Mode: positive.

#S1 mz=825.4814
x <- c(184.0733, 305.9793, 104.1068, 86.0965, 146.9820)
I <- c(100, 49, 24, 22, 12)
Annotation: Low-mass fragments fit 104.1068 C5H14NO+, 86.0965 C5H12N+. Formula: undetermined. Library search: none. It comes off at 9.0 min.

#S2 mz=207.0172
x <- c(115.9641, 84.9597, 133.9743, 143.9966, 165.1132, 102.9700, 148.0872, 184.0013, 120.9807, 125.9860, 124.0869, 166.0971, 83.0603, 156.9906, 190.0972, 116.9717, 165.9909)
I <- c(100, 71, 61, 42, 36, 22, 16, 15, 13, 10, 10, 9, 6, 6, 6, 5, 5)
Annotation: Reads as inorganic or metal-containing ion. It comes off at 9.0 min.

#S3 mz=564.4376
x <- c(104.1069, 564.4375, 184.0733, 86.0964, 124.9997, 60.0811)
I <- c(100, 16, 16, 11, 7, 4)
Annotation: C30H63NO6P+; most likely C30H62NO6P as [M+H]+. No structure assigned. It comes off at 9.0 min.
Fragment ions: 564.4375: C30H63NO6P+ (precursor) | 184.0733: C5H15NO4P+ | 124.9997: C2H6O4P+ | 104.1069: C5H14NO+ | 86.0964: C5H12N+ | 60.0811: C3H10N+

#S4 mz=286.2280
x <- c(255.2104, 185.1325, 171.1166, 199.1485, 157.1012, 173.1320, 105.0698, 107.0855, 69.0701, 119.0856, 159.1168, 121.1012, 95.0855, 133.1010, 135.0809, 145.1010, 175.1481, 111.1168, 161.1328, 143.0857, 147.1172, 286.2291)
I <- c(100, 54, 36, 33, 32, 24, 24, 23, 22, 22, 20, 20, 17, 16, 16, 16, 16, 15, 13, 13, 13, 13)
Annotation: Low-mass fragments fit 173.1320 C13H17+, 171.1166 C13H15+, 161.1328 C12H17+, 159.1168 C12H15+, 157.1012 C12H13+, 147.1172 C11H15+, 145.1010 C11H13+, 143.0857 C11H11+, 133.1010 C10H13+, 121.1012 C9H13+, 119.0856 C9H11+, 111.1168 C8H15+, 107.0855 C8H11+, 105.0698 C8H9+, 95.0855 C7H11+, 69.0701 C5H9+. Formula: undetermined. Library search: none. It comes off at 9.0 min.

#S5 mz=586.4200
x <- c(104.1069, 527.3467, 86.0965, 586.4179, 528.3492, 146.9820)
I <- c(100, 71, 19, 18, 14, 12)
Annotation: Probably LPC O-22:1, C30H62NO6P, as [M+Na]+. It comes off at 9.0 min.
Fragment ions: 586.4179: C30H62NNaO6P+ (precursor) | 527.3467: C27H53NaO6P+ (C3H9N lost) | 146.9820: C2H5NaO4P+ | 104.1069: C5H14NO+ | 86.0965: C5H12N+

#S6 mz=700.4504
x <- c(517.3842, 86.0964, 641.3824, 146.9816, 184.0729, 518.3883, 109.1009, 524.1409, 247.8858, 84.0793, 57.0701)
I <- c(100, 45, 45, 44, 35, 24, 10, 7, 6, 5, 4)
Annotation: A weak lead: PC 27:1;O, C35H68NO9P, [M+Na]+. It comes off at 9.1 min.
Fragment ions: 517.3842: C30H54NaO5+ (C5H14NO4P lost) | 146.9816: C2H5NaO4P+ | 109.1009: C8H13+ | 86.0964: C5H12N+ | 57.0701: C4H9+

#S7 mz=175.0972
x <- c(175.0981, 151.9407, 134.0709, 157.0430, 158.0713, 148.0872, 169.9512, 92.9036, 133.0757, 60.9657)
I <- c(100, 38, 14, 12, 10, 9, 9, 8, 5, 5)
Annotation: Ion formula probably C9H11N4+. It comes off at 9.1 min.

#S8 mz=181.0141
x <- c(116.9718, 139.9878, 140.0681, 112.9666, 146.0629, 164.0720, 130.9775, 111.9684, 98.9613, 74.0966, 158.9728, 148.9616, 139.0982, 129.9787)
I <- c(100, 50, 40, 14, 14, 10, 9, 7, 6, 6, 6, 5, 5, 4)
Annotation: Reads as inorganic or metal-containing ion. It comes off at 9.1 min.

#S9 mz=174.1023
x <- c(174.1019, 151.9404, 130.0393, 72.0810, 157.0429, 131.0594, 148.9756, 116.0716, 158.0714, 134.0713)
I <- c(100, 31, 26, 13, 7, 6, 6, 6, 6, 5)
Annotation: Ion formula probably C10H12N3+. It comes off at 9.1 min.

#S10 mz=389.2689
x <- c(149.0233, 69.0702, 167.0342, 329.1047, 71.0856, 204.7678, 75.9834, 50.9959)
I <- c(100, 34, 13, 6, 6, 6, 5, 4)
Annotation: C24H37O4+; most likely C24H36O4 as [M+H]+. No structure assigned. It comes off at 9.1 min.
Candidates for C24H36O4 [M+H]+, with the chance of each: 2-O-(2-cyclohexylethyl) 1-O-octyl benzene-1,2-dicarboxylate, CCCCCCCCOC(=O)c1ccccc1C(=O)OCCC1CCCCC1 (14%) | CCCCC(CC)COC(=O)c1ccccc1C(=O)OCCC1CCCCC1 (14%) | 2-O-(2-ethylcyclohexyl) 1-O-octyl benzene-1,2-dicarboxylate, CCCCCCCCOC(=O)c1ccccc1C(=O)OC1CCCCC1CC (5%) | not listed (67%)
Fragment ions: 167.0342: C8H7O4+ | 149.0233: C8H5O3+ | 71.0856: C5H11+ | 69.0702: C5H9+

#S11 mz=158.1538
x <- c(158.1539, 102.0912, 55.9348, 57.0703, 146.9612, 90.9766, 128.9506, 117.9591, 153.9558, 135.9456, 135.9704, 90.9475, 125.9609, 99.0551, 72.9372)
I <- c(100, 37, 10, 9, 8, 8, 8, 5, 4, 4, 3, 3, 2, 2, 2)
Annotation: C9H20NO+; most likely C9H19NO as [M+H]+. No structure assigned. It comes off at 9.1 min.

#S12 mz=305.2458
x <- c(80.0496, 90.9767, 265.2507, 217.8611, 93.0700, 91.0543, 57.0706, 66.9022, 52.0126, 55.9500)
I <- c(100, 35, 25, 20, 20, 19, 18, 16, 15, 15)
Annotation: Ion formula probably C20H33O2+. A better scan would help confirm this. It comes off at 9.1 min.

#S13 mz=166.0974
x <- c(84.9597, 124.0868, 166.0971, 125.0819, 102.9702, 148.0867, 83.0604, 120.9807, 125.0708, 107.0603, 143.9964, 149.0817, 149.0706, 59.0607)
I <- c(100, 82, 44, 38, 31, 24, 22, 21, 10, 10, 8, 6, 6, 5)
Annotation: Ion formula probably C8H12N3O+. It comes off at 9.2 min.

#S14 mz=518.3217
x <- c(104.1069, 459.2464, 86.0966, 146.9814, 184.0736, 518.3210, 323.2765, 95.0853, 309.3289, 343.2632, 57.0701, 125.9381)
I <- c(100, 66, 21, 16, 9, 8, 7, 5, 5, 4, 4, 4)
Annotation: Probably LPC 16:0, C24H50NO7P, as [M+Na]+. It comes off at 9.2 min.
Fragment ions: 518.3210: C24H50NNaO7P+ (precursor) | 459.2464: C21H41NaO7P+ (C3H9N lost) | 343.2632: C23H35O2+ (CH15NNaO5P lost) | 146.9814: C2H5NaO4P+ | 104.1069: C5H14NO+ | 95.0853: C7H11+ | 86.0966: C5H12N+ | 57.0701: C4H9+

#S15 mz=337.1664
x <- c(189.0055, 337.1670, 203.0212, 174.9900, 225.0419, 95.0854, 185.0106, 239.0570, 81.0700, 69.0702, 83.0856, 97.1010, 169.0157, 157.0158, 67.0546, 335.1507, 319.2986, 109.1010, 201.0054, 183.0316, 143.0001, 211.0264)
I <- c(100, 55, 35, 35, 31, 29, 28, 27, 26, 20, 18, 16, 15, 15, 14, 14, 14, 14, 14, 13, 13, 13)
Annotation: Reads as metal adduct ion. It comes off at 9.2 min.

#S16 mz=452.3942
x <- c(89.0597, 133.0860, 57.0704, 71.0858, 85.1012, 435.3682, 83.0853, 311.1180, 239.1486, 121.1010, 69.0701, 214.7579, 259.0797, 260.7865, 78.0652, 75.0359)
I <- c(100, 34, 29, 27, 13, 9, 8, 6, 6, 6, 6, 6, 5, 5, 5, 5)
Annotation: [M+NH4]+ of C24H50O6; a weak lead is CCCCCCCCCCCCCCOCCOCCOCCOCCOCCO or something close to it. It comes off at 9.2 min.
Candidates for C24H50O6 [M+NH4]+, with the chance of each: CCCCCCCCCCCCCCOCCOCCOCCOCCOCCO (53%) | not listed (47%)
Fragment ions: 435.3682: C24H51O6+ (NH3 lost) | 239.1486: C10H23O6+ | 121.1010: C9H13+ | 85.1012: C6H13+ | 83.0853: C6H11+ | 71.0858: C5H11+ | 69.0701: C5H9+ | 57.0704: C4H9+

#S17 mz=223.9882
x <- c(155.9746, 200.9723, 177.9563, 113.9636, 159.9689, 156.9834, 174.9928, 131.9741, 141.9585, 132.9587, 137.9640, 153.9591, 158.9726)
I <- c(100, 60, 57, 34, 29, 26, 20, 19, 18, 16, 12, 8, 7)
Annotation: Reads as inorganic or metal-containing ion. It comes off at 9.2 min.

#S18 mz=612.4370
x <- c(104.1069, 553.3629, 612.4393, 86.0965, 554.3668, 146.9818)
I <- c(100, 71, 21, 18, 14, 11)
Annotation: Ion formula probably C32H64NNaO6P+. This ion alone may not settle the call. It comes off at 9.2 min.
Fragment ions: 612.4393: C32H64NNaO6P+ (precursor) | 553.3629: C29H55NaO6P+ (C3H9N lost) | 146.9818: C2H5NaO4P+ | 104.1069: C5H14NO+ | 86.0965: C5H12N+

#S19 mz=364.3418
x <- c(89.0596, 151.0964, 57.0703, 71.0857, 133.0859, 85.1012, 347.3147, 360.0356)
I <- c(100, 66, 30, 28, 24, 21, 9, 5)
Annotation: Likely 2-[2-(2-tetradecoxyethoxy)ethoxy]ethanol, CCCCCCCCCCCCCCOCCOCCOCCO or a close isomer (C20H42O4, [M+NH4]+). It comes off at 9.2 min.
Candidates for C20H42O4 [M+NH4]+, with the chance of each: 2-[2-(2-tetradecoxyethoxy)ethoxy]ethanol, CCCCCCCCCCCCCCOCCOCCOCCO (70%) | not listed (30%)
Fragment ions: 347.3147: C20H43O4+ (NH3 lost) | 151.0964: C6H15O4+ | 85.1012: C6H13+ | 71.0857: C5H11+ | 57.0703: C4H9+

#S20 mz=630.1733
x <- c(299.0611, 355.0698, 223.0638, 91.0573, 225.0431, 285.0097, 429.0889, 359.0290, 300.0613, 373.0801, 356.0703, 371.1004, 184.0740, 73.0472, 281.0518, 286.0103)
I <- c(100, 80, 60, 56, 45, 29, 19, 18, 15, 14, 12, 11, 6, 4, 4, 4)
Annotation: Reads as siloxane background ion. It comes off at 9.2 min.

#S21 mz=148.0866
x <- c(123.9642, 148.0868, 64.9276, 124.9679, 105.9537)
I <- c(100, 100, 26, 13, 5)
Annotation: Ion formula probably C8H10N3+. A better scan would help confirm this. Some main peaks are unassigned, so the spectrum may be mixed. It comes off at 9.2 min.

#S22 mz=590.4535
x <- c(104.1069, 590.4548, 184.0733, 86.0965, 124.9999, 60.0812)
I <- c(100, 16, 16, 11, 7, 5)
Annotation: A weak lead: LPC O-24:2, C32H64NO6P, [M+H]+. It comes off at 9.2 min.
Fragment ions: 590.4548: C32H65NO6P+ (precursor) | 184.0733: C5H15NO4P+ | 124.9999: C2H6O4P+ | 104.1069: C5H14NO+ | 86.0965: C5H12N+ | 60.0812: C3H10N+

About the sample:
Species: Homo sapiens
Acquired on: Q Exactive
Method: Luna 1.6 um C18 PS
Dose: dilution factor 1
Material: serum (NIST SRM 1950)
Extract: 80% ethanol
Data set: NIST Standard Reference Material Human Serum - Column Comparability
